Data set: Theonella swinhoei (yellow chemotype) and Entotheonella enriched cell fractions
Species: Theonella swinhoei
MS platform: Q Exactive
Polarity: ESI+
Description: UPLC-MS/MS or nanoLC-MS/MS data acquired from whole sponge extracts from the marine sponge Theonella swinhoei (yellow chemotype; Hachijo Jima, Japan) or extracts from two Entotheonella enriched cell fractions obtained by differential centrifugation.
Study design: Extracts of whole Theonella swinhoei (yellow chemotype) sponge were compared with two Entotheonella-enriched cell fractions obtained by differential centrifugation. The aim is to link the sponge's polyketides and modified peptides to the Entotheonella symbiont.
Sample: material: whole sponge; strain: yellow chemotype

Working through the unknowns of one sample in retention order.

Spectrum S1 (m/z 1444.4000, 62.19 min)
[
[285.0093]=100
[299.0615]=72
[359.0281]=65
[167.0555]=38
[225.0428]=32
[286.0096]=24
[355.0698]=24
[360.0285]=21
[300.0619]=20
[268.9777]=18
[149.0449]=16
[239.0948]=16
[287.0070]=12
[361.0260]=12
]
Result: Likely siloxane background ion. Estimated probability 0.95.

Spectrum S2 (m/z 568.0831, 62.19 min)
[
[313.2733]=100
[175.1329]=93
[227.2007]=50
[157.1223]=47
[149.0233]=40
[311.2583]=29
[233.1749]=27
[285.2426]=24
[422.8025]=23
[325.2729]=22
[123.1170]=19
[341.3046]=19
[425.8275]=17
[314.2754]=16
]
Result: Small ions: 123.1170 C9H15+.

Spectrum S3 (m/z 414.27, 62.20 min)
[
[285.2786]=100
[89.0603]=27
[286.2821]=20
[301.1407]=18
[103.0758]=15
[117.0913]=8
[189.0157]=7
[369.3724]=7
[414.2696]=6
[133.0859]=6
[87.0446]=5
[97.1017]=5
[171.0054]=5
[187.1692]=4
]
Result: Small ions: 117.0913 C6H13O2+, 103.0758 C5H11O2+, 97.1017 C7H13+, 89.0603 C4H9O2+, 87.0446 C4H7O2+. Commonly read as 89.0603 (polyethylene glycol unit), though other structures fit.

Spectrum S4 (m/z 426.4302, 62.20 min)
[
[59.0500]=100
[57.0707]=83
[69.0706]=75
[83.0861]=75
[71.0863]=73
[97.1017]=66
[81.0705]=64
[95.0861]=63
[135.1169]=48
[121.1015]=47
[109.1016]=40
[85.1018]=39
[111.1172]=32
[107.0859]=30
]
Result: Small ions: 121.1015 C9H13+, 111.1172 C8H15+, 109.1016 C8H13+, 107.0859 C8H11+, 97.1017 C7H13+, 95.0861 C7H11+, 85.1018 C6H13+, 83.0861 C6H11+, 81.0705 C6H9+, 71.0863 C5H11+, 69.0706 C5H9+, 59.0500 C3H7O+.

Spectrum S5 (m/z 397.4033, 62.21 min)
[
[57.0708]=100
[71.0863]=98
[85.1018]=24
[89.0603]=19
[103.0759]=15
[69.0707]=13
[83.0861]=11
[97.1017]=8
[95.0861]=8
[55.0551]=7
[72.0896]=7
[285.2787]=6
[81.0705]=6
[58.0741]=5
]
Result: Small ions: 103.0759 C5H11O2+, 97.1017 C7H13+, 95.0861 C7H11+, 89.0603 C4H9O2+, 85.1018 C6H13+, 83.0861 C6H11+, 81.0705 C6H9+, 71.0863 C5H11+, 69.0707 C5H9+. Commonly read as 89.0603 (polyethylene glycol unit), though other structures fit.

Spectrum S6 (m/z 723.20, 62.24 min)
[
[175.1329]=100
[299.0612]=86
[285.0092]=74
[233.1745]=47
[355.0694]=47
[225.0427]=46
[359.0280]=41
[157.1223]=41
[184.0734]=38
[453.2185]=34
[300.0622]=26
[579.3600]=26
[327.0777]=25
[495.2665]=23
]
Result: Likely siloxane background ion. Estimated probability 0.95.

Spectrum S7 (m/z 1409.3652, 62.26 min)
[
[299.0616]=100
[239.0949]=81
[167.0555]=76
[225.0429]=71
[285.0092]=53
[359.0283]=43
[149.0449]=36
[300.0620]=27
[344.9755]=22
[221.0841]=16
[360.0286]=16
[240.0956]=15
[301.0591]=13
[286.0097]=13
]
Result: Likely siloxane background ion. Estimated probability 0.95.

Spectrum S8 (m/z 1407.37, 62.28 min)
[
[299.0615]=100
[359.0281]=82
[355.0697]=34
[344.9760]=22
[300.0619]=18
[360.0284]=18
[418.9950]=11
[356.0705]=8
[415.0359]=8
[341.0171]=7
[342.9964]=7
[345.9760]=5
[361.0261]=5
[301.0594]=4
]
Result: Likely siloxane background ion. Estimated probability 0.95.

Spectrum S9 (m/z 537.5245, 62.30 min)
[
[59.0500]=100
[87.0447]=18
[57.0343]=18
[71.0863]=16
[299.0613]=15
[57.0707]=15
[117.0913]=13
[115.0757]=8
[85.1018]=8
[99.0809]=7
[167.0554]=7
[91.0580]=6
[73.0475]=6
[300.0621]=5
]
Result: Small ions: 117.0913 C6H13O2+, 115.0757 C6H11O2+, 99.0809 C6H11O+, 87.0447 C4H7O2+, 85.1018 C6H13+, 71.0863 C5H11+, 59.0500 C3H7O+.

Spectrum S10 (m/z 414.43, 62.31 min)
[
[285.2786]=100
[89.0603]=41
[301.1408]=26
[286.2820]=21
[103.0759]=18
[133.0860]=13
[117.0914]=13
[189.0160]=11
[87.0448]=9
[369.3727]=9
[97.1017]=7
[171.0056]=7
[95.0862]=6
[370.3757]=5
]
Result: Small ions: 117.0914 C6H13O2+, 103.0759 C5H11O2+, 97.1017 C7H13+, 95.0862 C7H11+, 89.0603 C4H9O2+, 87.0448 C4H7O2+. Commonly read as 89.0603 (polyethylene glycol unit), though other structures fit.

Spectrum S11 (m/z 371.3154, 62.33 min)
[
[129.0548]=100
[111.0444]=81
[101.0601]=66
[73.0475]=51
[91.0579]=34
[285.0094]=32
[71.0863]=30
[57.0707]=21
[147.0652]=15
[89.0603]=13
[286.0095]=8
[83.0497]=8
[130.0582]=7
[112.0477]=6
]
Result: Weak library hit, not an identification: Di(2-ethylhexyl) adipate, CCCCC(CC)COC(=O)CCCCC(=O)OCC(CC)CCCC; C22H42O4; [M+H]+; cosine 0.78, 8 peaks. Small ions: 111.0444 C6H7O2+, 101.0601 C5H9O2+, 89.0603 C4H9O2+, 83.0497 C5H7O+, 71.0863 C5H11+, 57.0707 C4H9+.

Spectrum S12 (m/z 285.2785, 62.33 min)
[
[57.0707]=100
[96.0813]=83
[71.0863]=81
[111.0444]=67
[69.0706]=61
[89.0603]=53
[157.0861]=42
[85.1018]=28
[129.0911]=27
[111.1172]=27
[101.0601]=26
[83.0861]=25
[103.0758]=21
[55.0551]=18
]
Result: Small ions: 111.1172 C8H15+, 103.0758 C5H11O2+, 101.0601 C5H9O2+, 89.0603 C4H9O2+, 85.1018 C6H13+, 83.0861 C6H11+, 71.0863 C5H11+, 69.0706 C5H9+. Commonly read as 89.0603 (polyethylene glycol unit), though other structures fit.

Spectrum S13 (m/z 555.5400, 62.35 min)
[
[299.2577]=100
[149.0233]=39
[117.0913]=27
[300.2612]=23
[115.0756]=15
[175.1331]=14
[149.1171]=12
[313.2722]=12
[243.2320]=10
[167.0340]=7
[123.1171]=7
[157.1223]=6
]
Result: Small ions: 123.1171 C9H15+, 117.0913 C6H13O2+, 115.0756 C6H11O2+.

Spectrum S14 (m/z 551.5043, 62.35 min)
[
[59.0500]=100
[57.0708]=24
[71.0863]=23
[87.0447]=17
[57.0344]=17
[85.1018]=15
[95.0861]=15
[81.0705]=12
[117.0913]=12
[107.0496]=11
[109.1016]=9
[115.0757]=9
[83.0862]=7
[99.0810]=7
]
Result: Small ions: 117.0913 C6H13O2+, 115.0757 C6H11O2+, 109.1016 C8H13+, 107.0496 C7H7O+, 99.0810 C6H11O+, 95.0861 C7H11+, 87.0447 C4H7O2+, 85.1018 C6H13+, 83.0862 C6H11+, 81.0705 C6H9+, 71.0863 C5H11+, 59.0500 C3H7O+.

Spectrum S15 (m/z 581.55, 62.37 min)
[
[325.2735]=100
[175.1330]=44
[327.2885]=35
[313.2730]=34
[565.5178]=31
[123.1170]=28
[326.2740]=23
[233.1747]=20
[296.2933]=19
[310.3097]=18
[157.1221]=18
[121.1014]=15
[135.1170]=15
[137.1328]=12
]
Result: Small ions: 137.1328 C10H17+, 135.1170 C10H15+, 123.1170 C9H15+, 121.1014 C9H13+.

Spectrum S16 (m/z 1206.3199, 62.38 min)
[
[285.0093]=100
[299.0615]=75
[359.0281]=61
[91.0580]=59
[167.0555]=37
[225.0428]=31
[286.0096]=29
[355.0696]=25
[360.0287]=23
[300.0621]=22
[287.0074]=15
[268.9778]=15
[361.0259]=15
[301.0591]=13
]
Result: Likely siloxane background ion. Estimated probability 0.95.

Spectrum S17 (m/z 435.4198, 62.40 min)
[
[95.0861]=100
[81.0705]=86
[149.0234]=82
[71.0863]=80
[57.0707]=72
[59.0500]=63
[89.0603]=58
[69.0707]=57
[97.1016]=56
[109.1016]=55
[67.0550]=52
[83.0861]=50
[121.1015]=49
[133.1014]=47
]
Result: Small ions: 121.1015 C9H13+, 109.1016 C8H13+, 97.1016 C7H13+, 95.0861 C7H11+, 89.0603 C4H9O2+, 83.0861 C6H11+, 81.0705 C6H9+, 71.0863 C5H11+, 69.0707 C5H9+, 67.0550 C5H7+. Commonly read as 89.0603 (polyethylene glycol unit), though other structures fit.

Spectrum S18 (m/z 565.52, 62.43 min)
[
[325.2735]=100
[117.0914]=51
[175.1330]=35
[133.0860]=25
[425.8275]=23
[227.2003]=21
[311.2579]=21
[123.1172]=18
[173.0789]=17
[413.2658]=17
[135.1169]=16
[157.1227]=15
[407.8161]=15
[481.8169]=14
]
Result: Small ions: 157.1227 C9H17O2+, 135.1169 C10H15+, 123.1172 C9H15+, 117.0914 C6H13O2+.

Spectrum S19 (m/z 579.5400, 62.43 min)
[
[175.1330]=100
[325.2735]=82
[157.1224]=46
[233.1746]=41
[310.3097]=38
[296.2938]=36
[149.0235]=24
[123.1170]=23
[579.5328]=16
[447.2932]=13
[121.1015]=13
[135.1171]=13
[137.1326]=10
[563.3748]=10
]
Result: Small ions: 135.1171 C10H15+, 123.1170 C9H15+, 121.1015 C9H13+.

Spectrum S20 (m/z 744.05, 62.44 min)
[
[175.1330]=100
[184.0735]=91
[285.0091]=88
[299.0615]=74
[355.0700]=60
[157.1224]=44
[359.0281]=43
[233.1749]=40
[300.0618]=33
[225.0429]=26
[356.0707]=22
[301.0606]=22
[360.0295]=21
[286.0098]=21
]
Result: Likely siloxane background ion. Estimated probability 0.95.

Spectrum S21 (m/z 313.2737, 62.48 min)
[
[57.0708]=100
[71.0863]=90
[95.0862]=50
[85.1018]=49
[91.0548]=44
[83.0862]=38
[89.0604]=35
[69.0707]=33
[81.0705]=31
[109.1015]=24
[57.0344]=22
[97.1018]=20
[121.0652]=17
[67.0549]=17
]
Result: Small ions: 109.1015 C8H13+, 97.1018 C7H13+, 95.0862 C7H11+, 91.0548 C7H7+, 89.0604 C4H9O2+, 85.1018 C6H13+, 83.0862 C6H11+, 81.0705 C6H9+, 71.0863 C5H11+, 69.0707 C5H9+, 67.0549 C5H7+. Commonly read as 91.0548 (benzyl or tropylium), 89.0604 (polyethylene glycol unit), though other structures fit.

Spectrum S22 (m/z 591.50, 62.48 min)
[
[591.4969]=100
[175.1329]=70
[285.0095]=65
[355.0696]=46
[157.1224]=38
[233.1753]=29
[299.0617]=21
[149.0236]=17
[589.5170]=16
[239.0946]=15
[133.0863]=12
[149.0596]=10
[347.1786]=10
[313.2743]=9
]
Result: Not annotated.

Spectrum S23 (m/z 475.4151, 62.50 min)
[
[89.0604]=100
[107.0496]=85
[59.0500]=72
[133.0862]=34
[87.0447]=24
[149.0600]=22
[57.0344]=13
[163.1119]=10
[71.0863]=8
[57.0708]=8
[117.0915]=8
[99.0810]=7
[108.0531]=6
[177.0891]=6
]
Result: Small ions: 117.0915 C6H13O2+, 107.0496 C7H7O+, 99.0810 C6H11O+, 89.0604 C4H9O2+, 87.0447 C4H7O2+, 71.0863 C5H11+. Commonly read as 89.0604 (polyethylene glycol unit), though other structures fit.

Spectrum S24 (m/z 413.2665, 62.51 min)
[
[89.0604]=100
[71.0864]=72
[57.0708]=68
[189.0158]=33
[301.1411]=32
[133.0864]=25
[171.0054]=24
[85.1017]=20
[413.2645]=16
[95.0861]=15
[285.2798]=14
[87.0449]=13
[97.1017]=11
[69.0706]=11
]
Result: Small ions: 97.1017 C7H13+, 95.0861 C7H11+, 89.0604 C4H9O2+, 87.0449 C4H7O2+, 85.1017 C6H13+, 71.0864 C5H11+, 69.0706 C5H9+. Commonly read as 89.0604 (polyethylene glycol unit), though other structures fit.

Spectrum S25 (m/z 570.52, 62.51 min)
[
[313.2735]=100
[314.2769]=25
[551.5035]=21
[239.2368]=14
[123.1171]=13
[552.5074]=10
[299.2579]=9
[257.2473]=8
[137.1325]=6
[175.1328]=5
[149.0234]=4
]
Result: Small ions: 123.1171 C9H15+.

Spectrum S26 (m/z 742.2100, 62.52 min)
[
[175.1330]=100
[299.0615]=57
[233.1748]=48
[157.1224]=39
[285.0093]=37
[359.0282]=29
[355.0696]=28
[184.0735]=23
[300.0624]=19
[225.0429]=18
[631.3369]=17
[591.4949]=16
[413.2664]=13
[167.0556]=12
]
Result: Likely siloxane background ion. Estimated probability 0.95.

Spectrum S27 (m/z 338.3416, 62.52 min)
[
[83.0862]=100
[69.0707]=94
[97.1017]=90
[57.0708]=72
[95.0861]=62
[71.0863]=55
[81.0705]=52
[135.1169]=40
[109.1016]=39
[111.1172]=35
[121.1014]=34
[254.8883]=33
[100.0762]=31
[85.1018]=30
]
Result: Small ions: 121.1014 C9H13+, 111.1172 C8H15+, 109.1016 C8H13+, 100.0762 C5H10NO+, 97.1017 C7H13+, 95.0861 C7H11+, 85.1018 C6H13+, 83.0862 C6H11+, 81.0705 C6H9+, 71.0863 C5H11+, 69.0707 C5H9+.

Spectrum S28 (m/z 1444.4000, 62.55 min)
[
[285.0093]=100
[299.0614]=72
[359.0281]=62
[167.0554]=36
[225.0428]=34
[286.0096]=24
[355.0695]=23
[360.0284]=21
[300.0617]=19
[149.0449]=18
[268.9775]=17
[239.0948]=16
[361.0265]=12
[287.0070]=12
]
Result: Likely siloxane background ion. Estimated probability 0.95.

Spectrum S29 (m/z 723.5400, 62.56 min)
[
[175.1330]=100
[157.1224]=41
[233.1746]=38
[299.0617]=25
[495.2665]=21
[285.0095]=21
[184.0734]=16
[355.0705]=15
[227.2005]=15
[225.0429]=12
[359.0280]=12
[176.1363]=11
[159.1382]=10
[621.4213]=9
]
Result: Likely siloxane background ion. This scan alone may not settle the call. Estimated probability 0.93.
